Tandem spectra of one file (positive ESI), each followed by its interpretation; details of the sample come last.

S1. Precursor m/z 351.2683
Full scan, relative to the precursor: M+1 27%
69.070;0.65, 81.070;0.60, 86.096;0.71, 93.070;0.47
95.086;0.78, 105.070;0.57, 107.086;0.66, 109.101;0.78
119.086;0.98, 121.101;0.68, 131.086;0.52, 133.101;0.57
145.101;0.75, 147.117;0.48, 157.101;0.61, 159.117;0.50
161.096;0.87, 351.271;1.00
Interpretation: Low-mass fragments fit 159.117 C12H15+, 157.101 C12H13+, 147.117 C11H15+, 145.101 C11H13+, 133.101 C10H13+, 131.086 C10H11+, 121.101 C9H13+, 119.086 C9H11+, 109.101 C8H13+, 107.086 C8H11+, 105.070 C8H9+, 95.086 C7H11+, 93.070 C7H9+, 86.096 C5H12N+, 81.070 C6H9+, 69.070 C5H9+. RT 327 s. Energy setting: 30.

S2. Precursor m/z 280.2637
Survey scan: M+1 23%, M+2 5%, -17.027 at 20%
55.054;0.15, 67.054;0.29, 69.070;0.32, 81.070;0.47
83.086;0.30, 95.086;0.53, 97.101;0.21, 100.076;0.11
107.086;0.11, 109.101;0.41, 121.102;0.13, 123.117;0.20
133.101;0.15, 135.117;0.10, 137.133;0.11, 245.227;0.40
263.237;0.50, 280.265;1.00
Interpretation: Ion formula C18H34NO+; adduct and structure open. Likely class: Fatty Acyls. RT 351 s. Energy setting: 30.
Peak formulas, by exact mass: 55.054 C4H7+ | 67.054 C5H7+ | 69.070 C5H9+ | 81.070 C6H9+ | 83.086 C6H11+ | 95.086 C7H11+ | 97.101 C7H13+ | 100.076 C5H10NO+ | 107.086 C8H11+ | 109.101 C8H13+ | 121.102 C9H13+ | 123.117 C9H15+ | 133.101 C10H13+ | 135.117 C10H15+ | 137.133 C10H17+ | 245.227 C18H29+ loss of H2O + NH3 | 263.237 C18H31O+ loss of NH3 | 280.265 precursor

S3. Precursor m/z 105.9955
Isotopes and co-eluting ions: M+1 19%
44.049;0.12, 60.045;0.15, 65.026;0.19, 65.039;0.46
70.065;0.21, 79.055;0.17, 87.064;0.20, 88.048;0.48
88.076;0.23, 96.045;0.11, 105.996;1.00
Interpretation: No annotation. RT 359 s. Energy setting: 30.

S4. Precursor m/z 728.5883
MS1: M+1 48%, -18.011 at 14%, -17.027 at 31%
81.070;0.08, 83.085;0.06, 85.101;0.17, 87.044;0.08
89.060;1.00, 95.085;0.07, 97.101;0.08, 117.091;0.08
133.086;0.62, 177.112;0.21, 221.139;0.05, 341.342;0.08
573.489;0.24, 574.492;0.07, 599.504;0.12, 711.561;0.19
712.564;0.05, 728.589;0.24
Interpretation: Tentatively CCCCCCCCCCCCCCCCCCOCCOCCOCCOCCOCCOCCOCCOCCOCCOCCO or a related isomer (C38H78O11, [M+NH4]+). Likely class: Organooxygen compounds. RT 328 s. Energy setting: 30.
Candidates for C38H78O11 [M+NH4]+, with the chance of each: CCCCCCCCCCCCCCCCCCOCCOCCOCCOCCOCCOCCOCCOCCOCCOCCO 0.51 | none of these 0.49
Peak formulas, by exact mass: 81.070 C6H9+ | 83.085 C6H11+ | 85.101 C6H13+ | 87.044 C4H7O2+ | 95.085 C7H11+ | 97.101 C7H13+ | 117.091 C6H13O2+ | 341.342 C22H45O2+ | 711.561 C38H79O11+ loss of NH3 | 728.589 precursor

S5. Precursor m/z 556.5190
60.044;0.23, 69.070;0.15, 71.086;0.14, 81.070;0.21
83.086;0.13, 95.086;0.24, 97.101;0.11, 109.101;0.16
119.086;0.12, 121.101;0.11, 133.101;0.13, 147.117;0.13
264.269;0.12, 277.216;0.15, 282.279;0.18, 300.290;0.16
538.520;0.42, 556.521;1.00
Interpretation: Low-mass fragments fit 147.117 C11H15+, 133.101 C10H13+, 121.101 C9H13+, 119.086 C9H11+, 109.101 C8H13+, 97.101 C7H13+, 95.086 C7H11+, 83.086 C6H11+, 81.070 C6H9+, 71.086 C5H11+, 69.070 C5H9+, 60.044 C2H6NO+. RT 329 s. Energy setting: 30.

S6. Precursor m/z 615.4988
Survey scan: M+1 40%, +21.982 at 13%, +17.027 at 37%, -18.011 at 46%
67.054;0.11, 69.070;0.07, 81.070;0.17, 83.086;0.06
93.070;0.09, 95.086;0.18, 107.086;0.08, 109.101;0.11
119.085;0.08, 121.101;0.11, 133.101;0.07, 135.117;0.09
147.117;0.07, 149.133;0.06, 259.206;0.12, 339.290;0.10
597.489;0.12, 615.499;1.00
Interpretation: Ion formula probably C39H67O5+. RT 348 s. Energy setting: 30.
Peak formulas, by exact mass: 67.054 C5H7+ | 69.070 C5H9+ | 81.070 C6H9+ | 83.086 C6H11+ | 93.070 C7H9+ | 95.086 C7H11+ | 107.086 C8H11+ | 109.101 C8H13+ | 119.085 C9H11+ | 121.101 C9H13+ | 133.101 C10H13+ | 135.117 C10H15+ | 147.117 C11H15+ | 149.133 C11H17+ | 259.206 C18H27O+ | 339.290 C21H39O3+ | 597.489 C39H65O4+ loss of H2O | 615.499 precursor

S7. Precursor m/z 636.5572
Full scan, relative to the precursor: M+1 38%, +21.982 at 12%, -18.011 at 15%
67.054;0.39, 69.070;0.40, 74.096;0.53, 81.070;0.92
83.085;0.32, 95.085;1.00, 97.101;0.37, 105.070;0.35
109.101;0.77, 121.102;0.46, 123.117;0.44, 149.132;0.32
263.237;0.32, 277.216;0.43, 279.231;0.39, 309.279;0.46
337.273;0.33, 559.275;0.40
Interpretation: Ion formula probably C39H74NO5+. RT 351 s. Energy setting: 30.
Peak formulas, by exact mass: 67.054 C5H7+ | 69.070 C5H9+ | 81.070 C6H9+ | 83.085 C6H11+ | 95.085 C7H11+ | 97.101 C7H13+ | 105.070 C8H9+ | 109.101 C8H13+ | 121.102 C9H13+ | 123.117 C9H15+ | 149.132 C11H17+ | 263.237 C18H31O+ | 277.216 C18H29O2+ | 279.231 C18H31O2+ | 309.279 C20H37O2+ | 337.273 C21H37O3+

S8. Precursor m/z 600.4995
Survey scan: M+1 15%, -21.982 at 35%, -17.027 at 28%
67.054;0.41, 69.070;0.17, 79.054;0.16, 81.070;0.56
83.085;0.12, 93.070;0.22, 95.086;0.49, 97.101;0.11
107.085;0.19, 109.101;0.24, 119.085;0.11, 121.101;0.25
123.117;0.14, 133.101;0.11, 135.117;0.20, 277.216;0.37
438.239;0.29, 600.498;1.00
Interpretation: Low-mass fragments fit 135.117 C10H15+, 133.101 C10H13+, 123.117 C9H15+, 121.101 C9H13+, 119.085 C9H11+, 109.101 C8H13+, 107.085 C8H11+, 97.101 C7H13+, 95.086 C7H11+, 93.070 C7H9+, 83.085 C6H11+, 81.070 C6H9+, 79.054 C6H7+, 69.070 C5H9+, 67.054 C5H7+. RT 353 s. Energy setting: 30.

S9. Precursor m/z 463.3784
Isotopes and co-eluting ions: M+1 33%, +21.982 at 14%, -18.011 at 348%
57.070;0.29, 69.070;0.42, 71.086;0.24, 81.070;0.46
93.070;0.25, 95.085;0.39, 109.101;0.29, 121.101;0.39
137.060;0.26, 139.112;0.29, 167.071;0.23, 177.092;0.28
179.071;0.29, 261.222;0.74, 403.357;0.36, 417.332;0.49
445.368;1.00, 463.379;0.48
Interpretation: Ion formula probably C29H51O4+. RT 337 s. Energy setting: 30.
Peak formulas, by exact mass: 57.070 C4H9+ | 69.070 C5H9+ | 71.086 C5H11+ | 81.070 C6H9+ | 93.070 C7H9+ | 95.085 C7H11+ | 109.101 C8H13+ | 121.101 C9H13+ | 137.060 C8H9O2+ | 139.112 C9H15O+ | 167.071 C9H11O3+ | 177.092 C11H13O2+ | 179.071 C10H11O3+ | 261.222 C18H29O+ | 403.357 C27H47O2+ loss of C2H4O2 | 445.368 C29H49O3+ loss of H2O | 463.379 precursor

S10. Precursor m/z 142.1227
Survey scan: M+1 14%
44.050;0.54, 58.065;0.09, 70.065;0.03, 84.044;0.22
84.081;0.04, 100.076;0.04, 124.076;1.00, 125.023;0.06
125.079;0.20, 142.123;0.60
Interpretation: Ion C8H16NO+, likely [M+H]+ of C8H15NO; structure open. RT 350 s. Energy setting: 30.

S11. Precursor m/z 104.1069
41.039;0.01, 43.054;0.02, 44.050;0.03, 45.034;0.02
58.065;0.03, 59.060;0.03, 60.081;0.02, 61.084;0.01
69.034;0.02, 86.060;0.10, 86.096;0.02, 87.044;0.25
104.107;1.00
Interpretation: Ion formula probably C5H14NO+. This spectrum alone may not be enough to confirm it. The spectrum may be mixed. RT 357 s. Energy setting: 30.

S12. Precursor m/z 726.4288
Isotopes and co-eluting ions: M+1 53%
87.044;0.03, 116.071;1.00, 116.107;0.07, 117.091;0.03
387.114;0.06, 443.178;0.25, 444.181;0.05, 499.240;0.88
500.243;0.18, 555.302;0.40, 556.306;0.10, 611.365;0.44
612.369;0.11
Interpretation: Low-mass fragments fit 116.107 C6H14NO+, 116.071 C5H10NO2+. RT 346 s. Energy setting: 30.

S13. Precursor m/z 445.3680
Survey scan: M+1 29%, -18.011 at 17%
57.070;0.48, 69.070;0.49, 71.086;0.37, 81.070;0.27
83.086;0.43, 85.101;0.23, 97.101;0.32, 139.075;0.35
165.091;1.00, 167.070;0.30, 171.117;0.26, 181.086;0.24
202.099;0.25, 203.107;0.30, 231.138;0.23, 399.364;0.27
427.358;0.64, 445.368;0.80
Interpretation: Ion formula C29H49O3+; adduct and structure open. A better scan would help confirm this. RT 331 s. Energy setting: 30.
Peak formulas, by exact mass: 57.070 C4H9+ | 69.070 C5H9+ | 71.086 C5H11+ | 81.070 C6H9+ | 83.086 C6H11+ | 85.101 C6H13+ | 97.101 C7H13+ | 139.075 C8H11O2+ | 165.091 C10H13O2+ | 167.070 C9H11O3+ | 171.117 C13H15+ | 181.086 C10H13O3+ | 202.099 C13H14O2+• | 203.107 C13H15O2+ | 231.138 C15H19O2+ | 427.358 C29H47O2+ loss of H2O | 445.368 precursor

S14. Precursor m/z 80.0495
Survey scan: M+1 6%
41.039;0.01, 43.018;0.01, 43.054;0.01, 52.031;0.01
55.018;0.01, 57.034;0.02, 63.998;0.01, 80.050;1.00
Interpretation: Ion formula probably C5H6N+. RT 360 s. Energy setting: 30.

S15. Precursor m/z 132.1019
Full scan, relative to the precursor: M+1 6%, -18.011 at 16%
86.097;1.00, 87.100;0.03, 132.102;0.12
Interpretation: Likely Leucine, CC(C)CC(N)C(=O)O or a close isomer (C6H13NO2, [M+H]+). Likely class: Carboxylic acids and derivatives. RT 349 s. Energy setting: 30.
Candidates for C6H13NO2 [M+H]+, with the chance of each: Leucine, CC(C)CC(N)C(=O)O 0.81 | none of these 0.19
Peak formulas, by exact mass: 86.097 C5H12N+ loss of CH2O2 | 132.102 precursor

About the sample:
Source: Medicago sativa (alfalfa silage)
Mass spectrometer: Thermo Orbitrap Exploris 120
Study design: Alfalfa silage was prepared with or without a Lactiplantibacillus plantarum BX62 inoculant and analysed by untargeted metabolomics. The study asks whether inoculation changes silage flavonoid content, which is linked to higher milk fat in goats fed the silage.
Sample: method: positive mode; treatment: Lactiplantibacillus plantarum BX62 inoculation; material: alfalfa silage; chromatography: Reversed phase; Phenomenex Kinetex HILIC (50 x 2.1 mm, 2.6 μm); factor: BX62 inoculation
Study: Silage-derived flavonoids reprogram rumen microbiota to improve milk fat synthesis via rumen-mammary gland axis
